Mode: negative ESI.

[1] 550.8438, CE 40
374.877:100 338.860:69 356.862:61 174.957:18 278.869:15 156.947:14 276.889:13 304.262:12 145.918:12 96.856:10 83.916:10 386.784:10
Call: Likely inorganic or metal-containing ion. Elutes at 18.2 min.

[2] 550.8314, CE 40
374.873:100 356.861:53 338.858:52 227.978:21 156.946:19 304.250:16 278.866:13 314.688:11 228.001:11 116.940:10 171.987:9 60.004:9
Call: Likely inorganic or metal-containing ion. The spectrum may be mixed. Elutes at 18.2 min.

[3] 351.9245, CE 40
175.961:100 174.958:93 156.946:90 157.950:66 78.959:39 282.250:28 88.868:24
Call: Likely inorganic or metal-containing ion. Elutes at 18.2 min.

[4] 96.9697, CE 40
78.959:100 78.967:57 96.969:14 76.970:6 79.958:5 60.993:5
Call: Likely inorganic or metal-containing ion. Elutes at 18.3 min.

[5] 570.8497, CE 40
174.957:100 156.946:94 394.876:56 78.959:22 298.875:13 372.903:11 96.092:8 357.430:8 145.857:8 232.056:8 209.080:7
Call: Likely inorganic or metal-containing ion. Elutes at 18.3 min.

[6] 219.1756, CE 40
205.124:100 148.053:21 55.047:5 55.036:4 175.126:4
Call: Tentative composition C15H23O-. Much of the strong signal is not assigned to this ion. Elutes at 18.3 min.

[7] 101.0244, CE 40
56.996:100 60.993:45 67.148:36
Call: The ion is C4H5O3-. Another ion of the same compound would help confirm this. The spectrum may be mixed. Elutes at 18.3 min.

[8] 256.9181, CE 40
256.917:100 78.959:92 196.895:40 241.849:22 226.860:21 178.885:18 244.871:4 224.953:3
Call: Likely inorganic or metal-containing ion. The spectrum may be mixed. Elutes at 18.3 min.

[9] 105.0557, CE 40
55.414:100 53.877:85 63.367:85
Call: Tentative composition C4H9O3-. Another ion of the same compound would help confirm this. Much of the strong signal is not assigned to this ion. Elutes at 18.3 min.

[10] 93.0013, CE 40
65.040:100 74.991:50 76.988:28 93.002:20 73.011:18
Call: Tentative composition C2H5O2S-. Another ion of the same compound would help confirm this. The spectrum may be mixed. Elutes at 18.3 min.

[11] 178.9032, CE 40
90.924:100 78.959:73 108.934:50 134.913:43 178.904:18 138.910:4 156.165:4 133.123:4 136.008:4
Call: Likely inorganic or metal-containing ion. Elutes at 18.3 min.

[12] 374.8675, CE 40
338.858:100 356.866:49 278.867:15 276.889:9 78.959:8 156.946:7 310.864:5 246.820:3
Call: Likely inorganic or metal-containing ion. The spectrum may be mixed. Elutes at 18.3 min.

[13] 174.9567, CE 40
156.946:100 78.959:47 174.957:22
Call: [M-H]- of CH6O6P2, probably Medronic acid, O=P(O)(O)CP(=O)(O)O. Elutes at 18.3 min.
Ranked candidates for CH6O6P2 [M-H]-: Medronic acid, O=P(O)(O)CP(=O)(O)O, p=0.81; other, p=0.19
Peaks: 78.959: O3P- metaphosphate; 156.946: CH3O5P2- loss of H2O; 174.957: CH5O6P2- (precursor)

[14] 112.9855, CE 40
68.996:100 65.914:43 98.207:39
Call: Tentatively Trifluoroacetic acid, O=C(O)C(F)(F)F (C2HF3O2, [M-H]-). Likely class: Carboxylic acids and derivatives. A better scan would help confirm this. Elutes at 18.3 min.
Ranked candidates for C2HF3O2 [M-H]-: Trifluoroacetic acid, O=C(O)C(F)(F)F, p=0.65; 2,2-difluoro-2-hydroxyacetyl fluoride, O=C(F)C(O)(F)F, p=0.04; 3,3,4-trifluorodioxetane, FC1OOC1(F)F, p=0.03; other, p=0.28
Peaks: 68.996: CF3- loss of CO2

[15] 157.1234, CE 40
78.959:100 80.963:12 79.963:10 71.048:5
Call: Tentative composition C9H17O2-. Much of the strong signal is not assigned to this ion. The spectrum may be mixed. Elutes at 18.3 min.

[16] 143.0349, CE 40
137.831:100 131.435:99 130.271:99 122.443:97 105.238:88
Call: Tentative composition C6H7O4-. Another ion of the same compound would help confirm this. The spectrum may be mixed. Elutes at 18.3 min.

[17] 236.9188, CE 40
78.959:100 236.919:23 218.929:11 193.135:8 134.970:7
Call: Likely inorganic or metal-containing ion. The spectrum may be mixed. Elutes at 18.4 min.

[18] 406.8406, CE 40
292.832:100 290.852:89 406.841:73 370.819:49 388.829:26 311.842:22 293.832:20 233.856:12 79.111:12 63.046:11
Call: Likely inorganic or metal-containing ion. Elutes at 18.4 min.

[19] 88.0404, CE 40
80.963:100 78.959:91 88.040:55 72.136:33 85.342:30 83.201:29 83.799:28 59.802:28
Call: Ion C3H6NO2-, likely [M-H]- of C3H7NO2; structure open. Much of the strong signal is not assigned to this ion. The spectrum may be mixed. Elutes at 18.4 min.

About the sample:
MS platform: Thermo Q Exactive HF-X Orbitrap
Sample: method: negative ion data-dependent MS/MS; run type: pooled QC; chromatography: HILIC; SeQuant ZIC- pHILIC (150 x 2.1mm,5um); material: Blood (serum)
Data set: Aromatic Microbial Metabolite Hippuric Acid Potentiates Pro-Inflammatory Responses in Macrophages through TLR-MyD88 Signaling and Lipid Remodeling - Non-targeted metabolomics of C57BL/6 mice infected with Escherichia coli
